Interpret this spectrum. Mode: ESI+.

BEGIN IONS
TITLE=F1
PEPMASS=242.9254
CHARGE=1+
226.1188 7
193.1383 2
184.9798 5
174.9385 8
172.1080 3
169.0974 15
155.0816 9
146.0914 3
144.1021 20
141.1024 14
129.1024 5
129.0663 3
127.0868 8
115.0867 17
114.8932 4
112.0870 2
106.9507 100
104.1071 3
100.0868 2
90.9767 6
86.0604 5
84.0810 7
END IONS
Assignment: Reads as salt cluster ion (C3HO4F3Na2K+). This scan alone may not settle the call. Confidence 0.91. Retention time: 19 s.

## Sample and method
Sample origin: Homo sapiens
Mass spectrometer: Q Exactive
Extract: methanol-water (1:1)
Clinical group: no disease reported
Method: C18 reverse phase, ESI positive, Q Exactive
Material: tooth powder
Data set: phase2 1000 teeth
MassIVE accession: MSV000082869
